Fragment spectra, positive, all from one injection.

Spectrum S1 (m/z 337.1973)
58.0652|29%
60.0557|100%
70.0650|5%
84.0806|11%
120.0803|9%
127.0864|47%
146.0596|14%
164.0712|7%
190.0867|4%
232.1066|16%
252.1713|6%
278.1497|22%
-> By mass alone: 127.0864 C6H11N2O+, 120.0803 C8H10N+, 84.0806 C5H10N+, 70.0650 C4H8N+, 58.0652 C3H8N+. Tentative formulas, best first: C15H25N6O3+ 0.18. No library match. RT = 171 s

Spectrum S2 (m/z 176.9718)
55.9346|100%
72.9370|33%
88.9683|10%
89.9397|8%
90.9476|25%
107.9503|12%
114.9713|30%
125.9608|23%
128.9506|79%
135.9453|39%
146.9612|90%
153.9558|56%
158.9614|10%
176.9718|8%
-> Reads as inorganic or metal-containing ion. Confidence 0.80. RT = 161 s

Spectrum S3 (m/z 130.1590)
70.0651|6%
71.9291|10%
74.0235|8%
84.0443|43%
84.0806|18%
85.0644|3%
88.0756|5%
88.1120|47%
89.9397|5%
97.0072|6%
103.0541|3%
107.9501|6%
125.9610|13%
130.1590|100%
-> Best ion formula, uncertain: C8H20N+. RT = 158 s

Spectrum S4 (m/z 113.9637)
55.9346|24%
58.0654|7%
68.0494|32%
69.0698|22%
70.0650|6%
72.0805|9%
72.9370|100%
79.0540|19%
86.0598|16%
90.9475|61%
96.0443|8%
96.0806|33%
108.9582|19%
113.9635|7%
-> Probably not a sample metabolite as such: iron adduct ion, FeC2H4NO+. Confidence 0.97. RT = 130 s

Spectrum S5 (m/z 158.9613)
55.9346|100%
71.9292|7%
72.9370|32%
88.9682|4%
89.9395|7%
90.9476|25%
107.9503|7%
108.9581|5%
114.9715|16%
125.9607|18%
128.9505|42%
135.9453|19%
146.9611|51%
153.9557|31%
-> Reads as inorganic or metal-containing ion. Confidence 0.80. RT = 155 s

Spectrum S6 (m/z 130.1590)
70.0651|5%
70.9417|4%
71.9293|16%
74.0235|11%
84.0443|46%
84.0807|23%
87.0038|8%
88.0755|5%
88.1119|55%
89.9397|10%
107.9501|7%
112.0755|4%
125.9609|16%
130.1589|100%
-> Best ion formula, uncertain: C8H20N+. RT = 138 s

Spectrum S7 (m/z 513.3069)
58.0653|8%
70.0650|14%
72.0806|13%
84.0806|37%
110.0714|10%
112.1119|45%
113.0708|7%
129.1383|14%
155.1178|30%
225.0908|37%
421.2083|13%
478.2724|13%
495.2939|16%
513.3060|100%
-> By mass alone: 155.1178 C8H15N2O+, 129.1383 C7H17N2+, 113.0708 C5H9N2O+, 112.1119 C7H14N+, 110.0714 C5H8N3+, 84.0806 C5H10N+, 72.0806 C4H10N+, 70.0650 C4H8N+, 58.0653 C3H8N+. Often a marker: 110.0714 (histidine immonium), 84.0806 (lysine or pipecolate immonium), 70.0650 (proline immonium); isomers are possible. Tentative formulas, best first: C28H41N4O5+ 0.35. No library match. RT = 188 s

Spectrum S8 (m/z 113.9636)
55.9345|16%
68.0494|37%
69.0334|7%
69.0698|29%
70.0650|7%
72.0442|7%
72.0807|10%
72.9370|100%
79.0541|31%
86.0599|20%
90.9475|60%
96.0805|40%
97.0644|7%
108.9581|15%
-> Probably not a sample metabolite as such: iron adduct ion, FeC2H4NO+. Confidence 0.97. RT = 163 s

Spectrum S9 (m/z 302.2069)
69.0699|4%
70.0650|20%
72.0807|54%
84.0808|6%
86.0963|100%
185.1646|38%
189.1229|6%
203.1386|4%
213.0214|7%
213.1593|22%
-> [M+H]+ of C14H27N3O4; a weak lead is Ile-Val-Ala, CCC(C)C(N)C(=O)NC(C(=O)NC(C)C(=O)O)C(C)C or something close to it. Confidence 0.51. RT = 185 s.
Assigned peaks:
- 69.0699 = C5H9+
- 70.0650 = C4H8N+
- 72.0807 = C4H10N+
- 84.0808 = C5H10N+
- 86.0963 = C5H12N+
- 185.1646 = C10H21N2O+
- 189.1229 = C8H17N2O3+
- 203.1386 = C9H19N2O3+
- 213.1593 = C11H21N2O2+
Possible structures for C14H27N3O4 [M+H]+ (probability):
- Ile-Val-Ala, CCC(C)C(N)C(=O)NC(C(=O)NC(C)C(=O)O)C(C)C: 24%
- Val-Ile-Ala, CCC(C)C(NC(=O)C(N)C(C)C)C(=O)NC(C)C(=O)O: 4%
- Leu-Val-Ala, CC(C)CC(N)C(=O)NC(C(=O)NC(C)C(=O)O)C(C)C: 3%
- other: 69%

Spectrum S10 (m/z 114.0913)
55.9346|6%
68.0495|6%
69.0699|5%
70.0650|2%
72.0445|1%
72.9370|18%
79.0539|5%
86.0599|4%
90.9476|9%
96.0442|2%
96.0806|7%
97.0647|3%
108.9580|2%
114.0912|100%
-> C6H12NO+; most likely C6H11NO as [M+H]+. No structure assigned. RT = 170 s

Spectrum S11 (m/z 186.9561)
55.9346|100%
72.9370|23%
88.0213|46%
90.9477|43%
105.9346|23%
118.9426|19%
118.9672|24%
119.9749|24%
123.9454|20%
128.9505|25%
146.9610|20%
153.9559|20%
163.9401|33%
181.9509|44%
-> Reads as inorganic or metal-containing ion. Confidence 0.80. RT = 132 s

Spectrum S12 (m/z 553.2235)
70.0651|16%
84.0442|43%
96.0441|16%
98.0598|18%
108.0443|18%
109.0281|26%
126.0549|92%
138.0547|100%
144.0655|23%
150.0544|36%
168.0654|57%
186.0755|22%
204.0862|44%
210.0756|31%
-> C22H37N2O14+; most likely C22H36N2O14 as [M+H]+. No structure assigned. Likely class: Organooxygen compounds. Confidence 0.81. RT = 191 s.
Assigned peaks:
- 70.0651 = C4H8N+
- 84.0442 = C4H6NO+
- 96.0441 = C5H6NO+
- 98.0598 = C5H8NO+
- 108.0443 = C6H6NO+
- 109.0281 = C6H5O2+
- 126.0549 = C6H8NO2+
- 138.0547 = C7H8NO2+
- 144.0655 = C6H10NO3+
- 150.0544 = C8H8NO2+
- 168.0654 = C8H10NO3+
- 186.0755 = C8H12NO4+
- 204.0862 = C8H14NO5+
- 210.0756 = C10H12NO4+
Possible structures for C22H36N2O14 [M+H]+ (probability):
- COC(=O)C(C)OC1C(NC(C)=O)C(O)OC(COC(C)=O)C1OC1OC(CO)C(O)C(O)C1NC(C)=O (in silico): 15%
- other: 85%

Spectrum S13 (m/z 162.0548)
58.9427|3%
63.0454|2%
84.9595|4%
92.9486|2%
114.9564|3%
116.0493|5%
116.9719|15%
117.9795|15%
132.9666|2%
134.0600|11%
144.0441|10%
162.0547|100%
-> C9H8NO2+; most likely C9H7NO2 as [M+H]+. No structure assigned. RT = 160 s

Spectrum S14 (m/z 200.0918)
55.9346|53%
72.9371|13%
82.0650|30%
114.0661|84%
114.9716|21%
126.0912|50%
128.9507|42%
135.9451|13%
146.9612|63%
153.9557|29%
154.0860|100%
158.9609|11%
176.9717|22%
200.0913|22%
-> Composition C9H14NO4+; not identified further. A better scan would help confirm this. RT = 188 s

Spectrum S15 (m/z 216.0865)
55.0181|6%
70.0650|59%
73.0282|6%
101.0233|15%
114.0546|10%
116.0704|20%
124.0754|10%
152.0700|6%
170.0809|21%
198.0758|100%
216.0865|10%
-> [M+H]+ of C9H13NO5, probably Succinyl-L-proline, O=C(O)CCC(=O)N1CCCC1C(=O)O. Likely class: Carboxylic acids and derivatives. Confidence 0.78. RT = 167 s.
Assigned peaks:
- 55.0181 = C3H3O+
- 70.0650 = C4H8N+ pyrrolinium (proline/pyrrolidine immonium)
- 73.0282 = C3H5O2+
- 101.0233 = C4H5O3+ (*C(=O)CCC(=O)O)
- 114.0546 = C5H8NO2+ (*N1CCCC1C(=O)O)
- 116.0704 = C5H10NO2+ (*N1CCCC1C(=O)O)
- 124.0754 = C7H10NO+
- 152.0700 = C8H10NO2+
- 170.0809 = C8H12NO3+
- 198.0758 = C9H12NO4+
- 216.0865 = precursor
Possible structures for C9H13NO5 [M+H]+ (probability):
- Succinyl-L-proline, O=C(O)CCC(=O)N1CCCC1C(=O)O: 78%
- other: 22%

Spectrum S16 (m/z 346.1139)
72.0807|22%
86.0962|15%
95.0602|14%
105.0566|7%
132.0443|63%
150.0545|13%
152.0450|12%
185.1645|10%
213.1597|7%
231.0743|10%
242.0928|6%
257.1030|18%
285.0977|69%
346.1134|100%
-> Tentative formulas, best first: C15H16N5O5+ 0.68. The first would be C15H15N5O5 as [M+H]+. Assuming C15H16N5O5+: peaks explained: 285.0977 C14H13N4O3+, 257.1030 C13H13N4O2+, 242.0928 C13H12N3O2+, 152.0450 C6H6N3O2+, 150.0545 C8H8NO2+, 132.0443 C8H6NO+, 95.0602 C5H7N2+, 72.0807 C4H10N+. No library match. RT = 164 s

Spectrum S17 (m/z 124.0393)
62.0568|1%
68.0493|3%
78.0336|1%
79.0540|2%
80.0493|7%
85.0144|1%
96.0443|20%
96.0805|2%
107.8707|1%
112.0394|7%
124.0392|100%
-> C6H6NO2+; most likely C6H5NO2 as [M+H]+. No structure assigned. Confidence 0.79. RT = 134 s.
Assigned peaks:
- 68.0493 = C4H6N+
- 78.0336 = C5H4N+
- 80.0493 = C5H6N+
- 96.0443 = C5H6NO+
- 124.0392 = precursor

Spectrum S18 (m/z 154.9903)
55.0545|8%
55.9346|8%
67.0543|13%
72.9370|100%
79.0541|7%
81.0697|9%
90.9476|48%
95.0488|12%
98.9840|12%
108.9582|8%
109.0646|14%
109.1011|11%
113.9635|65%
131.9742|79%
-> Probably not a sample metabolite as such: iron adduct ion, FeC4H7N2O+. Confidence 0.95. RT = 187 s

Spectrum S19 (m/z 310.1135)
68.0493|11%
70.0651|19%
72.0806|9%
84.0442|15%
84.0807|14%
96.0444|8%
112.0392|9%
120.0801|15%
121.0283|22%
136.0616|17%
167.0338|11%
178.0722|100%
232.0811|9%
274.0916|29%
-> Best ion formula, uncertain: C11H20NO9+. A better scan would help confirm this. Confidence 0.79. RT = 189 s.
Assigned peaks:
- 68.0493 = C4H6N+
- 70.0651 = C4H8N+
- 72.0806 = C4H10N+
- 84.0442 = C4H6NO+
- 84.0807 = C5H10N+
- 96.0444 = C5H6NO+
- 112.0392 = C5H6NO2+
- 120.0801 = C8H10N+
- 121.0283 = C7H5O2+
- 167.0338 = C8H7O4+
- 232.0811 = C9H14NO6+
- 274.0916 = C11H16NO7+

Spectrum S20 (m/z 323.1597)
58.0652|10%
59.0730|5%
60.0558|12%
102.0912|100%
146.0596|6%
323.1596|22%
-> Tentative formulas, best first: C16H23N2O5+ 0.73. The first would be C16H22N2O5 as [M+H]+. Assuming C16H23N2O5+: assigned ions: 146.0596 C9H8NO+, 102.0912 C5H12NO+, 58.0652 C3H8N+. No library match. RT = 173 s

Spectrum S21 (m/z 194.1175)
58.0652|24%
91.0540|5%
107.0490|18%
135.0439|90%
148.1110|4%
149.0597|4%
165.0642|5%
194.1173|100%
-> [M]+ of C11H16NO2; best candidate, uncertain: (4-carboxyphenyl)methyl-trimethylazanium, C[N+](C)(C)Cc1ccc(C(=O)O)cc1. Confidence 0.55. RT = 174 s.
Assigned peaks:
- 58.0652 = C3H8N+
- 91.0540 = C7H7+
- 107.0490 = C7H7O+
- 135.0439 = C8H7O2+
- 148.1110 = C10H14N+
- 149.0597 = C9H9O2+
- 194.1173 = precursor
Possible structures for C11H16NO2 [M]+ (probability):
- (4-carboxyphenyl)methyl-trimethylazanium, C[N+](C)(C)Cc1ccc(C(=O)O)cc1: 55%
- (3-carboxyphenyl)methyl-trimethylazanium, C[N+](C)(C)Cc1cccc(C(=O)O)c1: 6%
- other: 39%

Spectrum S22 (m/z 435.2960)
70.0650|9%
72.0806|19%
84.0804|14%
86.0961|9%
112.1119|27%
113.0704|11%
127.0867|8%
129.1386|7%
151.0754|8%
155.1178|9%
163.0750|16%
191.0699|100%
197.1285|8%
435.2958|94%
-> Tentative formulas, best first: C23H39N4O4+ 0.59. The first would be C23H38N4O4 as [M+H]+. Assuming C23H39N4O4+: fragments: 197.1285 C10H17N2O2+, 191.0699 C11H11O3+, 163.0750 C10H11O2+, 155.1178 C8H15N2O+, 151.0754 C9H11O2+, 129.1386 C7H17N2+, 127.0867 C6H11N2O+, 113.0704 C5H9N2O+, 112.1119 C7H14N+, 86.0961 C5H12N+, 84.0804 C5H10N+, 72.0806 C4H10N+, 70.0650 C4H8N+. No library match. RT = 183 s

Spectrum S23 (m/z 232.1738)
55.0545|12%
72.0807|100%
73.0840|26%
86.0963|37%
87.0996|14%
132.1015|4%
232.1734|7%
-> C11H23N2O3+; most likely C11H22N2O3 as [M+H]+. No structure assigned. Likely class: Carboxylic acids and derivatives. The selected precursor is its M+1 isotope peak. Confidence 0.93. RT = 184 s

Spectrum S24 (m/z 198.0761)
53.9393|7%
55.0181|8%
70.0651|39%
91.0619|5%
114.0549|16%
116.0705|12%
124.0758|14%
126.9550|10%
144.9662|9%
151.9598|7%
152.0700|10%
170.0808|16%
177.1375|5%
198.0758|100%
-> [M+H-H2O]+ of C9H13NO5, probably Succinyl-L-proline, O=C(O)CCC(=O)N1CCCC1C(=O)O. Confidence 0.77. RT = 157 s.
Assigned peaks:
- 55.0181 = C3H3O+
- 70.0651 = C4H8N+ pyrrolinium (proline/pyrrolidine immonium)
- 114.0549 = C5H8NO2+ (*N1CCCC1C(=O)O)
- 116.0705 = C5H10NO2+ (*N1CCCC1C(=O)O)
- 124.0758 = C7H10NO+
- 152.0700 = C8H10NO2+
- 170.0808 = C8H12NO3+
- 198.0758 = precursor
Possible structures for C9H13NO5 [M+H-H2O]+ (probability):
- Succinyl-L-proline, O=C(O)CCC(=O)N1CCCC1C(=O)O: 77%
- other: 23%

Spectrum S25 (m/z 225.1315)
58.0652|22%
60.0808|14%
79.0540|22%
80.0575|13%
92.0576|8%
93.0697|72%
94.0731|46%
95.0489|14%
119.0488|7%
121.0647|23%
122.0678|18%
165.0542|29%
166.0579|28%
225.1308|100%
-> Mass differences fit C3H9N to 166.0579. By mass alone: 121.0647 C8H9O+, 95.0489 C6H7O+, 93.0697 C7H9+, 79.0540 C6H7+, 60.0808 C3H10N+, 58.0652 C3H8N+. No confident formula. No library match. RT = 168 s

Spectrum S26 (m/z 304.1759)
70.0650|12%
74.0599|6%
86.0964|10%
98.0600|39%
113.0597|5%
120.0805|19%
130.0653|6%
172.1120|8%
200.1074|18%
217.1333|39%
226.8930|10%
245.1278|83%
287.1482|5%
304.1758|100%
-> Likely N=C(N)NCCCC1NC(=O)C(Cc2ccccc2)NC1=O or a close isomer (C15H21N5O2, [M+H]+). Confidence 0.78. RT = 178 s.
Assigned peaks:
- 70.0650 = C4H8N+
- 74.0599 = C3H8NO+
- 86.0964 = C5H12N+
- 98.0600 = C5H8NO+
- 113.0597 = C6H9O2+
- 120.0805 = C8H10N+
- 130.0653 = C9H8N+
- 172.1120 = C12H14N+
- 200.1074 = C13H14NO+
- 217.1333 = C13H17N2O+
- 245.1278 = C14H17N2O2+
- 304.1758 = precursor
Possible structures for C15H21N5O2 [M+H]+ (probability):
- N=C(N)NCCCC1NC(=O)C(Cc2ccccc2)NC1=O: 78%
- other: 22%

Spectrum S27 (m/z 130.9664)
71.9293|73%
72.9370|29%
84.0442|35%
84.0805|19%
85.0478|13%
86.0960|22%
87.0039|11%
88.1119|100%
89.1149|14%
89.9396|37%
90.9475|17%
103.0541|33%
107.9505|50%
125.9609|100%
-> Probably not a sample metabolite as such: iron adduct ion, FeC2H5NO2+. Confidence 0.97. RT = 155 s

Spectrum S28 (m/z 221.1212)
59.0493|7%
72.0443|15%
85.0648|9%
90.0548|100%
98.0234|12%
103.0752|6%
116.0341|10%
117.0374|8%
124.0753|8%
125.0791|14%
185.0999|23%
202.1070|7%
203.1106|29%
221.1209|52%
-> [M+H]+ of C9H17NO5, probably pantothenic acid, CC(C)(CO)C(O)C(=O)NCCC(=O)O. The selected precursor is its M+1 isotope peak. Confidence 0.81. RT = 133 s

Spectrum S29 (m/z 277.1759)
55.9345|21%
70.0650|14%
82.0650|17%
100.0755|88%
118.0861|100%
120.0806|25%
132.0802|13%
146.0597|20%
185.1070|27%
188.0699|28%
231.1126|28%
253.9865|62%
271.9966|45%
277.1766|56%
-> By mass alone: 118.0861 C5H12NO2+, 100.0755 C5H10NO+, 82.0650 C5H8N+, 70.0650 C4H8N+. No confident formula. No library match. RT = 180 s

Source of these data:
Source: Mus musculus
Instrument: Q Exactive
Study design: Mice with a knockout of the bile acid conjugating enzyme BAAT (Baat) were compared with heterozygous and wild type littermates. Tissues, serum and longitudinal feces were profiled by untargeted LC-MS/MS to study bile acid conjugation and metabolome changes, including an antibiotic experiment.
Extract: 70% methanol
Material: feces
Genotype: Baat knockout
Project: BAAT knockout mouse metabolome
Repository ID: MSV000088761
